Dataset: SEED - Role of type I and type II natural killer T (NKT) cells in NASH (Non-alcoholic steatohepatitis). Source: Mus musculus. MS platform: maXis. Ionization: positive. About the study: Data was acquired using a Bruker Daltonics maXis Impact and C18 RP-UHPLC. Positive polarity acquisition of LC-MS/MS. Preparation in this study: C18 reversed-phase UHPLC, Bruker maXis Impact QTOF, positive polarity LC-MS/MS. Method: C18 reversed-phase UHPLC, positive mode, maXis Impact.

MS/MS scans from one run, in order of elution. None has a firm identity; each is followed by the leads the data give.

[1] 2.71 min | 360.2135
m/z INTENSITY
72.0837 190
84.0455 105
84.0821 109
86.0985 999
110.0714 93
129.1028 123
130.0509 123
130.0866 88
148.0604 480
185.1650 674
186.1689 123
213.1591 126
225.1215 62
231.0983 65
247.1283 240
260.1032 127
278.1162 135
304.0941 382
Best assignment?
The ion is C16H30N3O6+.

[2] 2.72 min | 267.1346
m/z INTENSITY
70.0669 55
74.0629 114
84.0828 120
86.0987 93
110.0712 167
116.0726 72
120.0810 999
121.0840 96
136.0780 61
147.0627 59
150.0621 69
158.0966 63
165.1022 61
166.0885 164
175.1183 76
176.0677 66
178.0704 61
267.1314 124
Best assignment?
[M+H]+ of C13H18N2O4; probably H-Thr-Phe-OH, CC(O)C(N)C(=O)NC(Cc1ccccc1)C(=O)O or a near isomer. Class: Carboxylic acids and derivatives. This scan alone may not settle the call.
Structure candidates for C13H18N2O4 [M+H]+, most likely first: H-Thr-Phe-OH, CC(O)C(N)C(=O)NC(Cc1ccccc1)C(=O)O: 33% | none of these: 67%
Fragment ions: 120.0810: C8H10N+ | 158.0966: C11H12N+ | 165.1022: C9H13N2O+

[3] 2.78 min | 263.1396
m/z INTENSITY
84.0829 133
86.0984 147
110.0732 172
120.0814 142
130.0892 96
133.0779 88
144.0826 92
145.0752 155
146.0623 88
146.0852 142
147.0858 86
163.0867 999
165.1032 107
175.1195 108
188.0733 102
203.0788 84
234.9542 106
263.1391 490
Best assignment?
C14H19N2O3+; most likely C14H18N2O3 as [M+H]+. No structure assigned.
Fragment ions: 120.0814: C8H10N+ | 146.0852: C9H10N2+• | 163.0867: C9H11N2O+ | 165.1032: C9H13N2O+ (loss of C5H6O2) | 263.1391: C14H19N2O3+ precursor

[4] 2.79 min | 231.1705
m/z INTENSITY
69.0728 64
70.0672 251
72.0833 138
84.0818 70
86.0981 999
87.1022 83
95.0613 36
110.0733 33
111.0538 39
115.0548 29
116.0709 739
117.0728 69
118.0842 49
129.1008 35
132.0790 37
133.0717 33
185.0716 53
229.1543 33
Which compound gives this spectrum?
The ion is C11H23N2O3+. This scan alone may not settle the call. Much of the strong signal is not assigned to this ion.

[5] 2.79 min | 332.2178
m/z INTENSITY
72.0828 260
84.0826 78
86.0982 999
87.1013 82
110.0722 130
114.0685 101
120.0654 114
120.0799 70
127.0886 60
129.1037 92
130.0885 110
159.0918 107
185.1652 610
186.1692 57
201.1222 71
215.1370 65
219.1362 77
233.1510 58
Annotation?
The ion is C15H30N3O5+. This scan alone may not settle the call. Much of the strong signal is not assigned to this ion.

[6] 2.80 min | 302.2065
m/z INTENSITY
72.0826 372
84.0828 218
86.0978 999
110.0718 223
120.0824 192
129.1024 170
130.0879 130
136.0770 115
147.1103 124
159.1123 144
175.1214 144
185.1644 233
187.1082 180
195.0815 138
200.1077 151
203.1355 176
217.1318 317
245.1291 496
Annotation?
Tentative composition C14H28N3O4+. This scan alone may not settle the call.

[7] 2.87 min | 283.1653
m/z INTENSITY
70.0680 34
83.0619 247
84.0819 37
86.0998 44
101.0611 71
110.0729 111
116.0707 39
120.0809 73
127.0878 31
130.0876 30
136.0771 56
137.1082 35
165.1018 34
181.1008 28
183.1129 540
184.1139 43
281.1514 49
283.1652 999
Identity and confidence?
Tentative composition C14H23N2O4+. This scan alone may not settle the call.
Fragment ions: 84.0819: C5H10N+ | 116.0707: C5H10NO2+ | 120.0809: C8H10N+ | 127.0878: C6H11N2O+ | 130.0876: C6H12NO2+ | 136.0771: C8H10NO+ | 137.1082: C8H13N2+ | 183.1129: C9H15N2O2+ | 283.1652: C14H23N2O4+ precursor

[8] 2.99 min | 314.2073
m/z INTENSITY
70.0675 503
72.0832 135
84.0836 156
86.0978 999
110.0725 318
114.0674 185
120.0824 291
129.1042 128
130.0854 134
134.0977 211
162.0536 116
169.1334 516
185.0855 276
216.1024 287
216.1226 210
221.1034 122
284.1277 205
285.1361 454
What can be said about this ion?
The ion is C15H28N3O4+. This ion alone may not settle the call.

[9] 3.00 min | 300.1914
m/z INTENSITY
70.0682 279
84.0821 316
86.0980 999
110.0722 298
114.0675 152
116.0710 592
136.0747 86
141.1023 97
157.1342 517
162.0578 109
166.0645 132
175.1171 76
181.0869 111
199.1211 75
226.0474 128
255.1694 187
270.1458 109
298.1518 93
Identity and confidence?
C14H26N3O4+; most likely C14H25N3O4 as [M+H]+. No structure assigned.

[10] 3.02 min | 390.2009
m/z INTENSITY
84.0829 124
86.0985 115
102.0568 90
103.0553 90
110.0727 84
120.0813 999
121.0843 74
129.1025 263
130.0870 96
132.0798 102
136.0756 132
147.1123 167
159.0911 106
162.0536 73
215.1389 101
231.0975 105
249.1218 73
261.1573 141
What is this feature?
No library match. No confident formula. Small ions: 130.0870 C6H12NO2+, 120.0813 C8H10N+, 103.0553 C8H7+. Possible markers: 120.0813 (phenylalanine immonium).

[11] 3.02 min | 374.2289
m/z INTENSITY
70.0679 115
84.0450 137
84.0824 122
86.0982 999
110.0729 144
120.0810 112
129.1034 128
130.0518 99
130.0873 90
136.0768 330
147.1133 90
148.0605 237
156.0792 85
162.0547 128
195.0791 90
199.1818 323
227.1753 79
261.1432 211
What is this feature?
The ion is C17H32N3O6+.
Fragment ions: 84.0450: C4H6NO+ | 120.0810: C8H10N+ | 129.1034: C6H13N2O+ | 130.0873: C6H12NO2+ | 136.0768: C8H10NO+ | 147.1133: C6H15N2O2+ | 148.0605: C5H10NO4+ | 162.0547: C9H8NO2+ | 199.1818: C11H23N2O+ | 227.1753: C12H23N2O2+

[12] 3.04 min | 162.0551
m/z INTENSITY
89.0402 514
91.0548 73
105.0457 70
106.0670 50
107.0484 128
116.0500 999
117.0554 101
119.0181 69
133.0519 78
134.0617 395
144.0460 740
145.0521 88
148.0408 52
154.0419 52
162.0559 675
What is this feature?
The ion is C9H8NO2+. This scan alone may not settle the call.

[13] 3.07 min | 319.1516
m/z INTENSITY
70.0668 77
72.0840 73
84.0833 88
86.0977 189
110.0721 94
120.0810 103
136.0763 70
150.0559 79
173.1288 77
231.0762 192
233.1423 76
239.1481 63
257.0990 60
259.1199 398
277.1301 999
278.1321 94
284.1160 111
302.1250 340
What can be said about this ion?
Tentative composition C14H19N6O3+. This scan alone may not settle the call.
Fragment ions: 86.0977: C5H12N+ | 110.0721: C5H8N3+ | 120.0810: C8H10N+ | 136.0763: C8H10NO+ | 150.0559: C8H8NO2+ | 259.1199: C13H15N4O2+ (loss of CH4N2O) | 277.1301: C13H17N4O3+ (loss of CH2N2) | 284.1160: C14H14N5O2+ (loss of H2O + NH3) | 302.1250: C14H16N5O3+ (loss of NH3)

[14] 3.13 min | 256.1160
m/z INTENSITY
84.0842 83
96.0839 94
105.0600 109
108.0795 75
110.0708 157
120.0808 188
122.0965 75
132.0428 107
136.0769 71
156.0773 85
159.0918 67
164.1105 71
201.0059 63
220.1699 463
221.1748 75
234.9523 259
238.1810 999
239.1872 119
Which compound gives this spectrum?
Tentative composition C10H19NNaO5+. This ion alone may not settle the call.

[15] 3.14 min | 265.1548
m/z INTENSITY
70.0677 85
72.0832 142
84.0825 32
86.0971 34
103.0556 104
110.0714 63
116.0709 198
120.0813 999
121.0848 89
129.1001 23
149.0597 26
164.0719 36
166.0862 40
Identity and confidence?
[M+H]+ of C14H20N2O3; best candidate, uncertain: 2-(5-aminopentanoylamino)-3-phenylpropanoic acid, NCCCCC(=O)NC(Cc1ccccc1)C(=O)O. Class: Carboxylic acids and derivatives. This scan alone may not settle the call.
Structure candidates for C14H20N2O3 [M+H]+, most likely first: 2-(5-aminopentanoylamino)-3-phenylpropanoic acid, NCCCCC(=O)NC(Cc1ccccc1)C(=O)O: 69% | none of these: 31%
Fragment ions: 103.0556: C8H7+ | 116.0709: C5H10NO2+ | 120.0813: C8H10N+

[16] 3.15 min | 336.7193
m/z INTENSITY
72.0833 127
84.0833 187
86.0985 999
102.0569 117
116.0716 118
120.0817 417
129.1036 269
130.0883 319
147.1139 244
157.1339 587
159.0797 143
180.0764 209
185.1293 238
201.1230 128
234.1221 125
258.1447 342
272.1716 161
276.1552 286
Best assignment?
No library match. No confident formula. Small ions: 129.1036 C6H13N2O+, 120.0817 C8H10N+, 116.0716 C5H10NO2+. Possible markers: 120.0817 (phenylalanine immonium).

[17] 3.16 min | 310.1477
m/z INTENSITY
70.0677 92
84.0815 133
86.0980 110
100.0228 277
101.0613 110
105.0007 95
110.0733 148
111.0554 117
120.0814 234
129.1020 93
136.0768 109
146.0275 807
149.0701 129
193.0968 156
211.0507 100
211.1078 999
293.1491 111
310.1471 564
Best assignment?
Tentative composition C16H24NO3S+. This scan alone may not settle the call.

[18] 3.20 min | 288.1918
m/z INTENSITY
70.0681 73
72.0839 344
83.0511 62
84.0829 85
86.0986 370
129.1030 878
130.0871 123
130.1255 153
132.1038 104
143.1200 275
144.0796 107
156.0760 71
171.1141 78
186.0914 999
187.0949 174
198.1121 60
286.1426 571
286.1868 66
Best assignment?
The ion is C13H26N3O4+. This scan alone may not settle the call. Much of the strong signal is not assigned to this ion.

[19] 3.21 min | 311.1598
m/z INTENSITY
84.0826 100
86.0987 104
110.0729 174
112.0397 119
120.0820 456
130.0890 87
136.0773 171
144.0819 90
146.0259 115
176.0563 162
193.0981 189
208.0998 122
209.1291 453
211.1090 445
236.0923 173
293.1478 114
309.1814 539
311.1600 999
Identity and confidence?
C15H23N2O5+; most likely C15H22N2O5 as [M+H]+. No structure assigned. This scan alone may not settle the call.
Fragment ions: 112.0397: C5H6NO2+ | 120.0820: C8H10N+ | 144.0819: C10H10N+ | 176.0563: C6H10NO5+ | 193.0981: C10H13N2O2+ | 208.0998: C14H12N2+• | 209.1291: C11H17N2O2+ | 211.1090: C10H15N2O3+ | 236.0923: C12H14NO4+ (loss of C3H9NO) | 311.1600: C15H23N2O5+ precursor

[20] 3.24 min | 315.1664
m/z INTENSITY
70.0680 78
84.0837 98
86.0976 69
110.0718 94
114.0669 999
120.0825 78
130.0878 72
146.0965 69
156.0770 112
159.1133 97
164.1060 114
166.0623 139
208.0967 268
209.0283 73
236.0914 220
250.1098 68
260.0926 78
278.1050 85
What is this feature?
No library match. Formula candidates: C13H23N4O5+, score 0.73. The first would be C13H22N4O5 as [M+H]+. Under C13H23N4O5+: fragment formulas: 208.0967 C11H14NO3+, 166.0623 C7H8N3O2+, 159.1133 C7H15N2O2+, 156.0770 C6H10N3O2+, 146.0965 C10H12N+, 114.0669 C4H8N3O+, 110.0718 C5H8N3+, 86.0976 C5H12N+.

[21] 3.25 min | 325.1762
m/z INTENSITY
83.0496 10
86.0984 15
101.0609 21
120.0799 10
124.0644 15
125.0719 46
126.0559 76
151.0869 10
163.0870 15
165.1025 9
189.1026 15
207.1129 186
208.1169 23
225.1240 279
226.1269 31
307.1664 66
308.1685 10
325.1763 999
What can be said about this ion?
Tentative composition C16H25N2O5+. This scan alone may not settle the call.
Fragment ions: 101.0609: C5H9O2+ | 125.0719: C6H9N2O+ | 126.0559: C6H8NO2+ | 163.0870: C9H11N2O+ | 189.1026: C11H13N2O+ | 207.1129: C11H15N2O2+ | 225.1240: C11H17N2O3+ | 307.1664: C16H23N2O4+ (loss of H2O) | 325.1763: C16H25N2O5+ precursor

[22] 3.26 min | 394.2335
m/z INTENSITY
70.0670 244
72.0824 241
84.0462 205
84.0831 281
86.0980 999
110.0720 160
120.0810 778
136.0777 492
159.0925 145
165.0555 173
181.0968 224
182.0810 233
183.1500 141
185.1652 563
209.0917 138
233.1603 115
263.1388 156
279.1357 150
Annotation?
Tentative composition C20H32N3O5+. This scan alone may not settle the call.

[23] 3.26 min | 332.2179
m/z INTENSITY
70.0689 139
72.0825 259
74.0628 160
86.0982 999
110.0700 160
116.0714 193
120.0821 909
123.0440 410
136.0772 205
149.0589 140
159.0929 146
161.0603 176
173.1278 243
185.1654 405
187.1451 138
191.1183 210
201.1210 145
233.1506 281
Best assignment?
C15H30N3O5+; most likely C15H29N3O5 as [M+H]+. No structure assigned. This scan alone may not settle the call.
Structure candidates for C15H29N3O5 [M+H]+, most likely first: Val-Thr-Ile, CCC(C)C(NC(=O)C(NC(=O)C(N)C(C)C)C(C)O)C(=O)O: 9% | Thr-Val-Leu, CC(C)CC(NC(=O)C(NC(=O)C(N)C(C)O)C(C)C)C(=O)O: 3% | Val-Thr-Leu, CC(C)CC(NC(=O)C(NC(=O)C(N)C(C)C)C(C)O)C(=O)O: 3% | none of these: 85%
Fragment ions: 116.0714: C5H10NO2+ | 120.0821: C8H10N+ | 123.0440: C7H7O2+ | 136.0772: C8H10NO+ | 149.0589: C7H7N3O+• | 159.0929: C10H11N2+ | 161.0603: C10H9O2+ | 185.1654: C10H21N2O+ | 187.1451: C9H19N2O2+ | 233.1506: C10H21N2O4+ (loss of C5H9NO)

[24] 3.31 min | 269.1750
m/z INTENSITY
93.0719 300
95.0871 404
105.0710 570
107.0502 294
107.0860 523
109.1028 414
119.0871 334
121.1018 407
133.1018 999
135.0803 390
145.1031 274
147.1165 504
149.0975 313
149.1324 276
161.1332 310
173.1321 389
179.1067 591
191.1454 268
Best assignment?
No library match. No confident formula. Small ions: 161.1332 C12H17+, 149.1324 C11H17+, 149.0975 C10H13O+, 147.1165 C11H15+, 133.1018 C10H13+, 121.1018 C9H13+, 107.0860 C8H11+, 107.0502 C7H7O+, 105.0710 C8H9+.

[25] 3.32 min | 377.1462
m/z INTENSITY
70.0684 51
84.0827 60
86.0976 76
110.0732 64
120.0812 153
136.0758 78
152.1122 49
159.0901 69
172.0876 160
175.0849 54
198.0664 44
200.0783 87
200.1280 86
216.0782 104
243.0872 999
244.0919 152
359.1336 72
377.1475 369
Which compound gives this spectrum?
[M+H]+ of C17H20N4O6, probably Riboflavin, Cc1cc2nc3c(=O)[nH]c(=O)nc-3n(CC(O)C(O)C(O)CO)c2cc1C. Class: Pteridines and derivatives.
Structure candidates for C17H20N4O6 [M+H]+, most likely first: Riboflavin, Cc1cc2nc3c(=O)[nH]c(=O)nc-3n(CC(O)C(O)C(O)CO)c2cc1C: 86% | none of these: 14%
Fragment ions: 86.0976: C5H12N+ | 120.0812: C8H10N+ | 136.0758: C8H10NO+ | 172.0876: C10H10N3+ | 198.0664: C11H8N3O+ | 216.0782: C11H10N3O2+ | 243.0872: C11H15O6+ | 377.1475: C17H21N4O6+ precursor
